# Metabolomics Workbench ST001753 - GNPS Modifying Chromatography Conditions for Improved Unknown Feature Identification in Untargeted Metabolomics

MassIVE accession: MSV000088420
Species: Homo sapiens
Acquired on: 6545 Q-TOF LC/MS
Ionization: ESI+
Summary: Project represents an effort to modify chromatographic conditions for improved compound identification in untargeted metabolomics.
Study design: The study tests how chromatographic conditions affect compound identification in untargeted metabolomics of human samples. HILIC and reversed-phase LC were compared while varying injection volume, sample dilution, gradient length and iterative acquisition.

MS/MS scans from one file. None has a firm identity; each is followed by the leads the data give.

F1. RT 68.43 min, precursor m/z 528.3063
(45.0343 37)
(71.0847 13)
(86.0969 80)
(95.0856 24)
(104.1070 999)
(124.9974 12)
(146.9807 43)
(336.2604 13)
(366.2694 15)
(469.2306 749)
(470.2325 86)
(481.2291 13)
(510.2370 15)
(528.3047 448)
Tentatively the lipid LPC 17:2 (C25H48NO7P, [M+Na]+).
Fragment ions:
- m/z 528.3047 C25H48NNaO7P+ (precursor)
- m/z 469.2306 C22H39NaO7P+ loss of C3H9N
- m/z 146.9807 C2H5NaO4P+
- m/z 104.1070 C5H14NO+
- m/z 86.0969 C5H12N+

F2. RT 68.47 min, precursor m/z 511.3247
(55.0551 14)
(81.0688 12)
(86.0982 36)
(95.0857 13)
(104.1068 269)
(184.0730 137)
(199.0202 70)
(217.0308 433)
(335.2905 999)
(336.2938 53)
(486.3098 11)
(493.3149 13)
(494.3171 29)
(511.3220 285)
Best ion formula, uncertain: C26H48NaO8+.
Fragment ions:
- m/z 511.3220 C26H48NaO8+ (precursor)
- m/z 335.2905 C20H40NaO2+
- m/z 217.0308 C6H10NaO7+
- m/z 199.0202 C6H8NaO6+
- m/z 184.0730 C9H12O4+•

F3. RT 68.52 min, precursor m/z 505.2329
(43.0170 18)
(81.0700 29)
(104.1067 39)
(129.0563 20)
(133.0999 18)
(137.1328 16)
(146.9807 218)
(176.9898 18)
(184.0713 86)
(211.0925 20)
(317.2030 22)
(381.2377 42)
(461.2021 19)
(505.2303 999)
Small ions: 137.1328 C10H17+, 104.1067 C5H14NO+, 81.0700 C6H9+, 43.0170 C2H3O+.

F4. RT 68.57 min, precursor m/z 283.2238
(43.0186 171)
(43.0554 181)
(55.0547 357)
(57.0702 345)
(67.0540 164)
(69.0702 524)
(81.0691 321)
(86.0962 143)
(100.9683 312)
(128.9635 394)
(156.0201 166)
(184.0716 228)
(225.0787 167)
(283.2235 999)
Small ions: 69.0702 C5H9+, 67.0540 C5H7+, 57.0702 C4H9+, 55.0547 C4H7+, 43.0554 C3H7+, 43.0186 C2H3O+.

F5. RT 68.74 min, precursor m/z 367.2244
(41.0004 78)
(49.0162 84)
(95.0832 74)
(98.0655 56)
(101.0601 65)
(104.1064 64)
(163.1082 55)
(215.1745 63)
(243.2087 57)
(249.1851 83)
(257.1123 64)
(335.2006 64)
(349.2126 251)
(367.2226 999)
Mass differences fit H2O to 349.2126. Small ions: 104.1064 C5H14NO+, 101.0601 C5H9O2+. Tentative formulas, best first: C19H31N2O5+ (67% of fragment height).

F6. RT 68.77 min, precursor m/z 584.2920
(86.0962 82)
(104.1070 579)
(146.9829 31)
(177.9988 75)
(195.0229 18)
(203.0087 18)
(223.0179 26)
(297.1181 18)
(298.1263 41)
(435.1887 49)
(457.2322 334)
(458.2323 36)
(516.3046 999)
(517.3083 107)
Small ions: 104.1070 C5H14NO+, 86.0962 C5H12N+.

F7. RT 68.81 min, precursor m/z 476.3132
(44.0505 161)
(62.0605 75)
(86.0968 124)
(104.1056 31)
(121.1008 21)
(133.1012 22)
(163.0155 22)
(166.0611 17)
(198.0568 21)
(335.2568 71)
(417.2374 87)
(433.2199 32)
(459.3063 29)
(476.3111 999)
Best ion formula, uncertain: C31H42NO3+. This spectrum alone may not be enough to confirm it.
Fragment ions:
- m/z 476.3111 C31H42NO3+ (precursor)
- m/z 335.2568 C21H35O3+
- m/z 166.0611 C9H10O3+•
- m/z 133.1012 C10H13+
- m/z 121.1008 C9H13+
- m/z 104.1056 C5H14NO+
- m/z 86.0968 C5H12N+
- m/z 62.0605 C2H8NO+
- m/z 44.0505 C2H6N+

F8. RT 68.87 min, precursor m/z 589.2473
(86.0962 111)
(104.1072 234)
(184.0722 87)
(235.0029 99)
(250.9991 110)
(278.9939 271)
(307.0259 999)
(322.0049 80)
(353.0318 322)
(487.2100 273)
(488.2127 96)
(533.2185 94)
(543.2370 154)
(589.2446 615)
Small ions: 104.1072 C5H14NO+, 86.0962 C5H12N+.

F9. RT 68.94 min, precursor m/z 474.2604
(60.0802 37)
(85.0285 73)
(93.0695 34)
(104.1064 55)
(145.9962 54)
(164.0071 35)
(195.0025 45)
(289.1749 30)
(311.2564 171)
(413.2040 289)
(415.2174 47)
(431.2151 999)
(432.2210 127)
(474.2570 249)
Tentatively the lipid LPE 16:1 (C21H42NO7P, [M+Na]+).
Fragment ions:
- m/z 474.2570 C21H42NNaO7P+ (precursor)
- m/z 431.2151 C19H37NaO7P+ loss of C2H5N
- m/z 413.2040 C19H35NaO6P+ loss of C2H7NO
- m/z 195.0025 C3H9NaO6P+
- m/z 145.9962 C2H6NNaO3P+
- m/z 104.1064 C5H14NO+
- m/z 85.0285 C4H5O2+

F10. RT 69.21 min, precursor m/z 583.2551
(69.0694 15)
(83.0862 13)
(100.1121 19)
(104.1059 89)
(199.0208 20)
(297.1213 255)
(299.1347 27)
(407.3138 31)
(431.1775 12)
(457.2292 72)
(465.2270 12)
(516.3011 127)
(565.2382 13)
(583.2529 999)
Best ion formula, uncertain: C33H35N4O6+.
Fragment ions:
- m/z 583.2529 C33H35N4O6+ (precursor)
- m/z 431.1775 C29H23N2O2+
- m/z 299.1347 C12H19N4O5+
- m/z 297.1213 C17H17N2O3+
- m/z 104.1059 C5H14NO+
- m/z 100.1121 C6H14N+
- m/z 83.0862 C6H11+
- m/z 69.0694 C5H9+

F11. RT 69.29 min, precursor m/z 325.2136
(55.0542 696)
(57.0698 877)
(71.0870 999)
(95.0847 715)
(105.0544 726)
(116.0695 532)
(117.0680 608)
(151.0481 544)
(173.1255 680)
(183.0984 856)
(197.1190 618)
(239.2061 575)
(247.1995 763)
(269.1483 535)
Small ions: 116.0695 C5H10NO2+, 105.0544 C4H9O3+, 57.0698 C4H9+, 55.0542 C4H7+.

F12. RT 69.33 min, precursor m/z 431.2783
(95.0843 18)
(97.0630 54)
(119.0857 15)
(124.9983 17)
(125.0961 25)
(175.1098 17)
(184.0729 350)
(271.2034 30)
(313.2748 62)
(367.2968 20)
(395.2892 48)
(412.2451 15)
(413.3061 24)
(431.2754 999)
Tentative formulas, best first: C24H40NaO5+ (72% of fragment height).

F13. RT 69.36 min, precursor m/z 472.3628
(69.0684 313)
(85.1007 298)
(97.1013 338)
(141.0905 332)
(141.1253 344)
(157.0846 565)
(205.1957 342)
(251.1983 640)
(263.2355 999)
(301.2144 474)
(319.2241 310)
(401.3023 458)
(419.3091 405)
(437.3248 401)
Mass differences fit H2O + NH3 to 437.3248. Small ions: 97.1013 C7H13+, 85.1007 C6H13+.

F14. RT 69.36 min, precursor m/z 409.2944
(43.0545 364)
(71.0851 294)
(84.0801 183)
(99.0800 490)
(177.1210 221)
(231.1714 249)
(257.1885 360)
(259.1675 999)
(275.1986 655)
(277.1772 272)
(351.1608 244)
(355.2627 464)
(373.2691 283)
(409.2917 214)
Mass differences fit 3 H2O to 355.2627. Small ions: 84.0801 C5H10N+, 71.0851 C5H11+, 43.0545 C3H7+.

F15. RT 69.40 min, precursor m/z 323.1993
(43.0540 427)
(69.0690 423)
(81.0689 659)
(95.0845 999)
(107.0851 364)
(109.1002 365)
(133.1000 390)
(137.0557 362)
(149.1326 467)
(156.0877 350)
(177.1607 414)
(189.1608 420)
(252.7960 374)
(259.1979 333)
Small ions: 149.1326 C11H17+, 107.0851 C8H11+, 69.0690 C5H9+, 43.0540 C3H7+.

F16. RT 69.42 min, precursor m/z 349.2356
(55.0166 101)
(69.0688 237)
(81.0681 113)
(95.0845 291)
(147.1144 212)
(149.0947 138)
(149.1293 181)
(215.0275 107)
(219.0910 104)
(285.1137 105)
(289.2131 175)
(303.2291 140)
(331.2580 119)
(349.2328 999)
Mass differences fit CH2O2 to 303.2291, C2H4O2 to 289.2131. Small ions: 69.0688 C5H9+, 55.0166 C3H3O+. Tentative formulas, best first: C19H34NaO4+ (69% of fragment height).

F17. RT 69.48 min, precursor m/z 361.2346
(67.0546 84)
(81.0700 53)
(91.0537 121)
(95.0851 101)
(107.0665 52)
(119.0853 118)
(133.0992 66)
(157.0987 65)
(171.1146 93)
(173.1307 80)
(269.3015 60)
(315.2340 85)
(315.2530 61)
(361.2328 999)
Small ions: 119.0853 C9H11+, 95.0851 C7H11+, 91.0537 C7H7+, 81.0700 C6H9+, 67.0546 C5H7+. Tentative formulas, best first: C20H34NaO4+ (68% of fragment height).

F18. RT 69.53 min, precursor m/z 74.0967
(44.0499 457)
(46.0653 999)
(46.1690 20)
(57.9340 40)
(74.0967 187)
Ion formula C4H12N+; adduct and structure open. Class: Organonitrogen compounds. A better scan would help confirm this.
Fragment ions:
- m/z 74.0967 C4H12N+ (precursor)
- m/z 46.0653 C2H8N+ loss of C2H4
- m/z 44.0499 C2H6N+ loss of C2H6

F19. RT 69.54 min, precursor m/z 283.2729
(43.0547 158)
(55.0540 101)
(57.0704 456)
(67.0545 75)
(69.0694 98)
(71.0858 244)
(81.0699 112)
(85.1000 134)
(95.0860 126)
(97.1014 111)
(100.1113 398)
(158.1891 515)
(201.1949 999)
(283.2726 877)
Likely n-cyclohexyl-n'-decylurea, CCCCCCCCCCNC(=O)NC1CCCCC1 or a close isomer (C17H34N2O, [M+H]+). Class: Organic carbonic acids and derivatives.
Candidates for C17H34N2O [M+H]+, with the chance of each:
- n-cyclohexyl-n'-decylurea, CCCCCCCCCCNC(=O)NC1CCCCC1 0.74
- something else 0.26
Fragment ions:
- m/z 283.2726 C17H35N2O+ (precursor)
- m/z 201.1949 C11H25N2O+ loss of C6H10
- m/z 158.1891 C10H24N+
- m/z 100.1113 C6H14N+
- m/z 97.1014 C7H13+
- m/z 95.0860 C7H11+
- m/z 85.1000 C6H13+
- m/z 81.0699 C6H9+
- m/z 71.0858 C5H11+
- m/z 69.0694 C5H9+
- m/z 67.0545 C5H7+
- m/z 57.0704 C4H9+
- m/z 55.0540 C4H7+
- m/z 43.0547 C3H7+

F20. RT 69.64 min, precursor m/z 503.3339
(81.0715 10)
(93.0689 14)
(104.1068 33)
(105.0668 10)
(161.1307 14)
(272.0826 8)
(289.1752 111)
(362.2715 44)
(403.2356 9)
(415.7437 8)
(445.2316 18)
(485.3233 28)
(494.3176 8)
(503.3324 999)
Best ion formula, uncertain: C28H48NaO6+.
Fragment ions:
- m/z 503.3324 C28H48NaO6+ (precursor)
- m/z 485.3233 C28H46NaO5+ loss of H2O
- m/z 289.1752 C16H26NaO3+
- m/z 93.0689 C7H9+

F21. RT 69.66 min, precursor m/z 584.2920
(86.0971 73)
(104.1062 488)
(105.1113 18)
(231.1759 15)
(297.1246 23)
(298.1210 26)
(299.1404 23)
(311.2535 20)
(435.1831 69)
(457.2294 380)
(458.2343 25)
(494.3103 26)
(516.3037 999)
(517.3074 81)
Small ions: 104.1062 C5H14NO+, 86.0971 C5H12N+.

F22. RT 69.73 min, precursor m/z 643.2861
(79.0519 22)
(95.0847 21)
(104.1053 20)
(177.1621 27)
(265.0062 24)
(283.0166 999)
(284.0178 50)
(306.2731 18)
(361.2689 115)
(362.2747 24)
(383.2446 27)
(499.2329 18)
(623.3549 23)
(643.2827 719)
Likely the lipid LPI 20:4 (C29H49O12P, [M+Na]+).
Fragment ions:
- m/z 643.2827 C29H49NaO12P+ (precursor)
- m/z 361.2689 C21H38NaO3+

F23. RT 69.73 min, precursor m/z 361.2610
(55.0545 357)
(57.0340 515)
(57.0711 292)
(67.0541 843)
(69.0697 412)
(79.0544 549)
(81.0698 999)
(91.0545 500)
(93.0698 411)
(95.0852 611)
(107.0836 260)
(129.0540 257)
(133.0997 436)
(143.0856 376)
Small ions: 143.0856 C11H11+, 95.0852 C7H11+, 93.0698 C7H9+, 91.0545 C7H7+, 81.0698 C6H9+, 79.0544 C6H7+, 69.0697 C5H9+, 67.0541 C5H7+, 57.0340 C3H5O+, 55.0545 C4H7+.

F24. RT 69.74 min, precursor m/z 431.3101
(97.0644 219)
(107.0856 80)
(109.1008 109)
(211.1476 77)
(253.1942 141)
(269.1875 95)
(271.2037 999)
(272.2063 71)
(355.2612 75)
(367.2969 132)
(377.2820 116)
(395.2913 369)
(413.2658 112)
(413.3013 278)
Mass differences fit H2O to 413.3013. Tentative formulas, best first: C22H43N2O6+ (88% of fragment height). The first would be C22H42N2O6 as [M+H]+. If C22H43N2O6+: fragments: 413.3013 C22H41N2O5+, 395.2913 C22H39N2O4+, 377.2820 C22H37N2O3+, 367.2969 C21H39N2O3+, 355.2612 C19H35N2O4+, 271.2037 C19H27O+, 253.1942 C19H25+, 211.1476 C16H19+, 109.1008 C8H13+, 107.0856 C8H11+, 97.0644 C6H9O+.

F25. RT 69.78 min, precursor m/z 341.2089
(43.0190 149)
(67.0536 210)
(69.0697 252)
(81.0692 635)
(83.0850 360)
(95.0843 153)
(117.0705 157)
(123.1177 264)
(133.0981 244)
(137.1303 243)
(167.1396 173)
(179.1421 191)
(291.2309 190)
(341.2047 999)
Best ion formula, uncertain: C20H30NaO3+.
Fragment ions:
- m/z 341.2047 C20H30NaO3+ (precursor)
- m/z 179.1421 C12H19O+
- m/z 167.1396 C9H20NaO+
- m/z 123.1177 C9H15+
- m/z 117.0705 C9H9+
- m/z 95.0843 C7H11+
- m/z 83.0850 C6H11+
- m/z 81.0692 C6H9+
- m/z 69.0697 C5H9+
- m/z 67.0536 C5H7+
- m/z 43.0190 C2H3O+

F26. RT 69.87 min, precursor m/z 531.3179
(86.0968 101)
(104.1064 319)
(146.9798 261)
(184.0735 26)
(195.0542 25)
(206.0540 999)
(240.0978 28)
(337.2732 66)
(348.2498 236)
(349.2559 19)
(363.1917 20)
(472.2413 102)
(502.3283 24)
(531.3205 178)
Tentatively CCCCCCCCCCCCCCCC(=O)NC(COP(=O)([O-])OCC[N+](C)(C)C)C(=O)O or a related isomer (C24H49N2O7P, [M+Na]+).
Candidates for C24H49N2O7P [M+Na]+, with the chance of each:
- CCCCCCCCCCCCCCCC(=O)NC(COP(=O)([O-])OCC[N+](C)(C)C)C(=O)O 0.62
- something else 0.38
Fragment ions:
- m/z 531.3205 C24H49N2NaO7P+ (precursor)
- m/z 472.2413 C21H40NNaO7P+ loss of C3H9N
- m/z 206.0540 C5H14NNaO4P+
- m/z 104.1064 C5H14NO+
- m/z 86.0968 C5H12N+

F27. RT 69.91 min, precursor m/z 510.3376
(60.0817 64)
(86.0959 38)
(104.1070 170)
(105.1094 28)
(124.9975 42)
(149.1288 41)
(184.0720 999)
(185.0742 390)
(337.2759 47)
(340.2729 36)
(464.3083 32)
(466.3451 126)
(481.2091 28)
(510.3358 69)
Mass differences fit CO2 to 466.3451. Small ions: 104.1070 C5H14NO+, 60.0817 C3H10N+.

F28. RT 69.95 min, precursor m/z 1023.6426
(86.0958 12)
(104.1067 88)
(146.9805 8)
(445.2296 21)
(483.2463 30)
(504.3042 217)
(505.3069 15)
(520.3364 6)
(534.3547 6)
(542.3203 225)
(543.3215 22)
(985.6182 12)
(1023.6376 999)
Small ions: 104.1067 C5H14NO+, 86.0958 C5H12N+.

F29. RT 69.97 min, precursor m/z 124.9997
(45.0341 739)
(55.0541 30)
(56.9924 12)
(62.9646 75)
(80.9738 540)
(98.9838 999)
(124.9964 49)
Ion C2H6O4P+, likely [M+H]+ of C2H5O4P; structure open.
Candidates, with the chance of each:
- O=P1(O)OCCO1 as [M+H]+ 0.39
- 2-Hydroxyethyl phosphate, O=P(O)(O)OCCO as [M+H-H2O]+ 0.08
- something else 0.53
Fragment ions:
- m/z 98.9838 H4O4P+ loss of C2H2
- m/z 80.9738 H2O3P+ loss of C2H4O
- m/z 45.0341 C2H5O+ loss of HPO3
